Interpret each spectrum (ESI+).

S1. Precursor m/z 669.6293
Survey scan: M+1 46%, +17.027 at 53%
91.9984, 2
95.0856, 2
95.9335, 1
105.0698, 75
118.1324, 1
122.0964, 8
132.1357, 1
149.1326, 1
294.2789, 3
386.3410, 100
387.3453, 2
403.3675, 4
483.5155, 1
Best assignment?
Tentatively CCCCCCCCCCCCCCCCCC(=O)NCc1cccc(CNC(=O)CCCCCCCCCCCCCCCCC)c1 or a related isomer (C44H80N2O2, [M+H]+). Retention time: 20.9 min.
Assigned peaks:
- 105.0698 C8H9+
- 122.0964 C8H12N+
- 386.3410 C26H44NO+
- 403.3675 C26H47N2O+
Ranked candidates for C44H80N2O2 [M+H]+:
- CCCCCCCCCCCCCCCCCC(=O)NCc1cccc(CNC(=O)CCCCCCCCCCCCCCCCC)c1 (62%)
- not listed (38%)

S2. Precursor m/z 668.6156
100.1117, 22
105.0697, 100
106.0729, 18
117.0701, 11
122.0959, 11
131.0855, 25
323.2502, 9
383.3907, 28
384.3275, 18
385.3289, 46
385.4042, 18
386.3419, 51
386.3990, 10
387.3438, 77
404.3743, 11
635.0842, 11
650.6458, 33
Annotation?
Candidate ion formulas, none certain: C41H82NO5+ (61% of fragment height). Small ions: 131.0855 C10H11+, 122.0959 C8H12N+, 117.0701 C9H9+, 105.0697 C8H9+, 100.1117 C6H14N+. Retention time: 20.7 min.

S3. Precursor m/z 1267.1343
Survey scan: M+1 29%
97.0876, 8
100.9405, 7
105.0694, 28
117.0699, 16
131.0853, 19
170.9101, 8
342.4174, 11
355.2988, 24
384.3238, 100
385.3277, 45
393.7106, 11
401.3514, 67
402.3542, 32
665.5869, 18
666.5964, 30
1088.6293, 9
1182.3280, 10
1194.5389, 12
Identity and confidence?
Small ions: 131.0853 C10H11+, 117.0699 C9H9+, 105.0694 C8H9+. Retention time: 21.1 min.

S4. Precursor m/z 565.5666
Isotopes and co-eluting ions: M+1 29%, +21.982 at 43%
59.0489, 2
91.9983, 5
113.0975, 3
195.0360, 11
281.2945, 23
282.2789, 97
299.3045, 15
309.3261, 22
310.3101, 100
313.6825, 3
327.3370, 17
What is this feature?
[M+H]+ of C36H72N2O2; probably N-[2-(hexadecanoylamino)ethyl]octadecanamide, CCCCCCCCCCCCCCCCCC(=O)NCCNC(=O)CCCCCCCCCCCCCCC or a near isomer. Likely class: Fatty Acyls. Retention time: 19.5 min.
Assigned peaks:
- 281.2945 C18H37N2+
- 282.2789 C18H36NO+
- 299.3045 C18H39N2O+
- 309.3261 C20H41N2+
- 310.3101 C20H40NO+
- 327.3370 C20H43N2O+
Ranked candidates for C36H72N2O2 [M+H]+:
- N-[2-(hexadecanoylamino)ethyl]octadecanamide, CCCCCCCCCCCCCCCCCC(=O)NCCNC(=O)CCCCCCCCCCCCCCC (73%)
- not listed (27%)

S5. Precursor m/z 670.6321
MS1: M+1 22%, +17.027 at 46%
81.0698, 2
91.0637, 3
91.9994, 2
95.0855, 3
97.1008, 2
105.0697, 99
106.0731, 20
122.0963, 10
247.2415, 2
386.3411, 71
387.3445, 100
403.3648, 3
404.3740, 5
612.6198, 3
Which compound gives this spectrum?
Tentative composition C44H81N2O2+. The selected precursor is its M+1 isotope peak. Retention time: 20.3 min.

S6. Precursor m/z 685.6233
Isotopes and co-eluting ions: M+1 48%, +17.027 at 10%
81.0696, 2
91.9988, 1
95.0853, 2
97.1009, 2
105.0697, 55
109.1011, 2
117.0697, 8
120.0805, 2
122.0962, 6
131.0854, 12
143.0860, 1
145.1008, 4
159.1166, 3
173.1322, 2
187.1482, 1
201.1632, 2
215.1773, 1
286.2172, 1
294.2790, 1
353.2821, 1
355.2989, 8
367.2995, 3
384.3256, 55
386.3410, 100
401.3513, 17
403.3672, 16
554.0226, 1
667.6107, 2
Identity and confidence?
Tentative composition C44H81N2O3+. Retention time: 21.2 min.
Assigned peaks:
- 105.0697 C8H9+
- 117.0697 C9H9+
- 122.0962 C8H12N+
- 131.0854 C10H11+
- 355.2989 C25H39O+
- 384.3256 C26H42NO+
- 386.3410 C26H44NO+
- 401.3513 C26H45N2O+
- 403.3672 C26H47N2O+
Ranked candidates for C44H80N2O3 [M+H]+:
- CCCCCCCCCCCCCCCCCC(=O)NCc1cccc(CNC(=O)CCCCCCCCCCC(O)CCCCCC)c1 (15%)
- CCCCCCCCCCCCCCCCCC(=O)NCc1ccc(CNC(=O)CCCCCCCCCCC(O)CCCCCC)cc1 (in silico) (4%)
- not listed (81%)

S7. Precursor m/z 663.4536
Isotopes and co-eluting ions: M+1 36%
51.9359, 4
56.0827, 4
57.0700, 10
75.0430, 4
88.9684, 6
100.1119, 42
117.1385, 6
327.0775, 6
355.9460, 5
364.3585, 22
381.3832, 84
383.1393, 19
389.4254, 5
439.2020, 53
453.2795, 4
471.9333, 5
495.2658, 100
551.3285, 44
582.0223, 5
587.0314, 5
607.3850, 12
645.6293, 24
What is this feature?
Tentative composition C42H64O4P+. The call may need more than this one scan. Retention time: 19.8 min.
Assigned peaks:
- 57.0700 C4H9+
- 327.0775 C18H16O4P+
- 383.1393 C22H24O4P+
- 439.2020 C26H32O4P+
- 495.2658 C30H40O4P+ loss of C12H24
- 551.3285 C34H48O4P+ loss of C8H16
Ranked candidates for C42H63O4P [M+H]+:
- Tris(2,4-di-tert-butylphenyl)phosphate, CC(C)(C)c1ccc(OP(=O)(Oc2ccc(C(C)(C)C)cc2C(C)(C)C)Oc2ccc(C(C)(C)C)cc2C(C)(C)C)c(C(C)(C)C)c1 (13%)
- tris[4-(2,4,4-trimethylpentan-2-yl)phenyl] phosphate, CC(C)(C)CC(C)(C)c1ccc(OP(=O)(Oc2ccc(C(C)(C)CC(C)(C)C)cc2)Oc2ccc(C(C)(C)CC(C)(C)C)cc2)cc1 (4%)
- tris(4-octylphenyl) phosphate, CCCCCCCCc1ccc(OP(=O)(Oc2ccc(CCCCCCCC)cc2)Oc2ccc(CCCCCCCC)cc2)cc1 (3%)
- tris(3,5-ditert-butylphenyl) phosphate, CC(C)(C)c1cc(OP(=O)(Oc2cc(C(C)(C)C)cc(C(C)(C)C)c2)Oc2cc(C(C)(C)C)cc(C(C)(C)C)c2)cc(C(C)(C)C)c1 (3%)
- tris(3,4-ditert-butylphenyl) phosphate, CC(C)(C)c1ccc(OP(=O)(Oc2ccc(C(C)(C)C)c(C(C)(C)C)c2)Oc2ccc(C(C)(C)C)c(C(C)(C)C)c2)cc1C(C)(C)C (3%)
- not listed (74%)

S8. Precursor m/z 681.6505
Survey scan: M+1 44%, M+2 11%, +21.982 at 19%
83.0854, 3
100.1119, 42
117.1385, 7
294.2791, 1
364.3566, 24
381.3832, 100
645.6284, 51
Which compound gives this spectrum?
Tentatively CCCCCCC(O)CCCCCCCCCCC(=O)NCCCCCCNC(=O)CCCCCCCCCCC(O)CCCCCC or a related isomer (C42H84N2O4, [M+H]+). Retention time: 20.6 min.
Assigned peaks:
- 100.1119 C6H14N+
- 117.1385 C6H17N2+
- 364.3566 C24H46NO+
- 381.3832 C24H49N2O+
- 645.6284 C42H81N2O2+ loss of 2 H2O
Ranked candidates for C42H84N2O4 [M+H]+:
- CCCCCCC(O)CCCCCCCCCCC(=O)NCCCCCCNC(=O)CCCCCCCCCCC(O)CCCCCC (51%)
- not listed (49%)

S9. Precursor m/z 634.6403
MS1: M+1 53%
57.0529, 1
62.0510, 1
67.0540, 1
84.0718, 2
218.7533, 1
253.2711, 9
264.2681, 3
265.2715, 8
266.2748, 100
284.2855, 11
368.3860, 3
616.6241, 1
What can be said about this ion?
Tentative composition C42H82NO2+. The selected precursor is its M+2 isotope peak. Retention time: 21.3 min.

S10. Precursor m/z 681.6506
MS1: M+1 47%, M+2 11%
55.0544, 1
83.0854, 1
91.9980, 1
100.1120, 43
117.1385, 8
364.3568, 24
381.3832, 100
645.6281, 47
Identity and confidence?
Tentatively CCCCCCC(O)CCCCCCCCCCC(=O)NCCCCCCNC(=O)CCCCCCCCCCC(O)CCCCCC or a related isomer (C42H84N2O4, [M+H]+). Likely class: Fatty Acyls. Retention time: 22.3 min.
Assigned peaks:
- 100.1120 C6H14N+
- 117.1385 C6H17N2+
- 364.3568 C24H46NO+
- 381.3832 C24H49N2O+
- 645.6281 C42H81N2O2+ loss of 2 H2O
Ranked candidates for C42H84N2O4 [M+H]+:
- CCCCCCC(O)CCCCCCCCCCC(=O)NCCCCCCNC(=O)CCCCCCCCCCC(O)CCCCCC (51%)
- not listed (49%)

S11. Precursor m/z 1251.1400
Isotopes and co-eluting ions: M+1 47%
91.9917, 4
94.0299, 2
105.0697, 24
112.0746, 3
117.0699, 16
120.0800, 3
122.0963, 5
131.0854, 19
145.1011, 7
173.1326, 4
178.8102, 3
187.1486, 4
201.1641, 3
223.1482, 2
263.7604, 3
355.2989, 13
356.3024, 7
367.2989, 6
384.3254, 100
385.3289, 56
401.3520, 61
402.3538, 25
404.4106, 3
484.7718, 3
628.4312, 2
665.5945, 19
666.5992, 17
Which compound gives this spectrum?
Small ions: 145.1011 C11H13+, 131.0854 C10H11+, 122.0963 C8H12N+, 117.0699 C9H9+, 105.0697 C8H9+. Retention time: 22.6 min.

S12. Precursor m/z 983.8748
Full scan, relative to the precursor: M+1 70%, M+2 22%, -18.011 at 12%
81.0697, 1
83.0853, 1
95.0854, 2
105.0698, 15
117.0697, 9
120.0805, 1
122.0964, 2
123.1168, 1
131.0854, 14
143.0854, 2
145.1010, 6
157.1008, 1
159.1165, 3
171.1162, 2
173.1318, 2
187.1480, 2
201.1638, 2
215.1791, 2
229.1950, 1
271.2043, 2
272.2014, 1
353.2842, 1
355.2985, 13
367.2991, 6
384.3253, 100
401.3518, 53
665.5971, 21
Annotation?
Small ions: 145.1010 C11H13+, 131.0854 C10H11+, 117.0697 C9H9+, 105.0698 C8H9+. Retention time: 19.8 min.

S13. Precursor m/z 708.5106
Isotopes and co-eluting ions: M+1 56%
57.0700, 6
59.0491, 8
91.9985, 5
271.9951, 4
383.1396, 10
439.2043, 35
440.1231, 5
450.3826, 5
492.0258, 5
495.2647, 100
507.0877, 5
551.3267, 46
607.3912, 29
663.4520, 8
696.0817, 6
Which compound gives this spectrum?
Candidate ion formulas, none certain: C44H71NO4P+ (80% of fragment height). Small ions: 59.0491 C3H7O+, 57.0700 C4H9+. Retention time: 21.2 min.

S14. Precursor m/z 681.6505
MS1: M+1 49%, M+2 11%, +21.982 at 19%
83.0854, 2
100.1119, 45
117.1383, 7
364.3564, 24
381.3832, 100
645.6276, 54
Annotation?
Tentatively CCCCCCC(O)CCCCCCCCCCC(=O)NCCCCCCNC(=O)CCCCCCCCCCC(O)CCCCCC or a related isomer (C42H84N2O4, [M+H]+). Likely class: Fatty Acyls. Retention time: 19.7 min.
Assigned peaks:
- 100.1119 C6H14N+
- 117.1383 C6H17N2+
- 364.3564 C24H46NO+
- 381.3832 C24H49N2O+
- 645.6276 C42H81N2O2+ loss of 2 H2O
Ranked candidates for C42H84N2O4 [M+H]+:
- CCCCCCC(O)CCCCCCCCCCC(=O)NCCCCCCNC(=O)CCCCCCCCCCC(O)CCCCCC (51%)
- not listed (49%)

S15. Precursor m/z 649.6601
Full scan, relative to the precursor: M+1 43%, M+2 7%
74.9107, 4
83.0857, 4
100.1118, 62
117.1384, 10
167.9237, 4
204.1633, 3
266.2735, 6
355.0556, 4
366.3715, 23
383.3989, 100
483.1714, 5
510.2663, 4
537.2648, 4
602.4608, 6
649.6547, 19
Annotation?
Tentatively N-[6-(octadecanoylamino)hexyl]octadecanamide, CCCCCCCCCCCCCCCCCC(=O)NCCCCCCNC(=O)CCCCCCCCCCCCCCCCC or a related isomer (C42H84N2O2, [M+H]+). Likely class: Fatty Acyls. Retention time: 21.6 min.
Assigned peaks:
- 83.0857 C6H11+
- 100.1118 C6H14N+
- 117.1384 C6H17N2+
- 366.3715 C24H48NO+
- 383.3989 C24H51N2O+
- 649.6547 C42H85N2O2+ (precursor)
Ranked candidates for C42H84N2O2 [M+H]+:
- N-[6-(octadecanoylamino)hexyl]octadecanamide, CCCCCCCCCCCCCCCCCC(=O)NCCCCCCNC(=O)CCCCCCCCCCCCCCCCC (42%)
- not listed (58%)

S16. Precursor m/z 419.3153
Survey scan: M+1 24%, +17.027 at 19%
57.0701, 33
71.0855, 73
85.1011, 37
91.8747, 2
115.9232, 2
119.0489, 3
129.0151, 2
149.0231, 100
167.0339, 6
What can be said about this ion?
C26H43O4+; most likely C26H42O4 as [M+H]+. No structure assigned. Likely class: Benzene and substituted derivatives. Retention time: 23.1 min.
Assigned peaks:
- 57.0701 C4H9+
- 71.0855 C5H11+
- 85.1011 C6H13+
- 149.0231 C8H5O3+
- 167.0339 C8H7O4+
Ranked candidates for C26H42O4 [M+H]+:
- Diisononyl phthalate, CC(C)CCCCCCOC(=O)c1ccccc1C(=O)OCCCCCCC(C)C (30%)
- Dinonyl phthalate, CCCCCCCCCOC(=O)c1ccccc1C(=O)OCCCCCCCCC (7%)
- Bis(3,5,5-trimethylhexyl) phthalate, CC(CCOC(=O)c1ccccc1C(=O)OCCC(C)CC(C)(C)C)CC(C)(C)C (6%)
- bis(2,4-dimethylheptyl) benzene-1,2-dicarboxylate, CCCC(C)CC(C)COC(=O)c1ccccc1C(=O)OCC(C)CC(C)CCC (6%)
- Maxacalcitol, C=C1C(=CC=C2CCCC3(C)C2CCC3C(C)OCCC(C)(C)O)CC(O)CC1O (6%)
- not listed (45%)

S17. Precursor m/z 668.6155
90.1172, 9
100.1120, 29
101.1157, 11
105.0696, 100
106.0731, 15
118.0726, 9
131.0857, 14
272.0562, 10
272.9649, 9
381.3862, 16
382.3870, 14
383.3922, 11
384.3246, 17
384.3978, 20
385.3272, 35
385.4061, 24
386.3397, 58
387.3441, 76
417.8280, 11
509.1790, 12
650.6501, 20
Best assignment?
Candidate ion formulas, none certain: C41H82NO5+ (56% of fragment height). Small ions: 131.0857 C10H11+, 105.0696 C8H9+, 100.1120 C6H14N+. Retention time: 22.6 min.

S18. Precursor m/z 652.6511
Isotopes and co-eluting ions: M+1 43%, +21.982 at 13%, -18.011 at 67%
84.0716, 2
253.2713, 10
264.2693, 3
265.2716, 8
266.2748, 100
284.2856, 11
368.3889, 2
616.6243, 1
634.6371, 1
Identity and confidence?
Tentative composition C42H84NO3+. The selected precursor is its M+2 isotope peak. Retention time: 21.3 min.

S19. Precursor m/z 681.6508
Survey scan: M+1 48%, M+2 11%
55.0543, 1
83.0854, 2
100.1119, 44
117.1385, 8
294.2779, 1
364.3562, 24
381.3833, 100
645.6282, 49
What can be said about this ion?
Tentatively CCCCCCC(O)CCCCCCCCCCC(=O)NCCCCCCNC(=O)CCCCCCCCCCC(O)CCCCCC or a related isomer (C42H84N2O4, [M+H]+). Likely class: Fatty Acyls. Retention time: 23.0 min.
Assigned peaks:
- 100.1119 C6H14N+
- 117.1385 C6H17N2+
- 364.3562 C24H46NO+
- 381.3833 C24H49N2O+
- 645.6282 C42H81N2O2+ loss of 2 H2O
Ranked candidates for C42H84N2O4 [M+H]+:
- CCCCCCC(O)CCCCCCCCCCC(=O)NCCCCCCNC(=O)CCCCCCCCCCC(O)CCCCCC (51%)
- not listed (49%)

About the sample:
Species: Homo sapiens
Acquired on: Thermo Q Exactive Orbitrap
Preparation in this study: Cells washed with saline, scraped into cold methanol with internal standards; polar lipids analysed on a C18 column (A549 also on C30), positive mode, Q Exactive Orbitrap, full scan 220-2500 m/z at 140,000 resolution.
Material: lung cancer cells
Genotype: wild type
Treatment: 13C3 serine tracer
Time: 24 hours
Strain: A549
Method: reversed phase C30, positive mode
Dataset: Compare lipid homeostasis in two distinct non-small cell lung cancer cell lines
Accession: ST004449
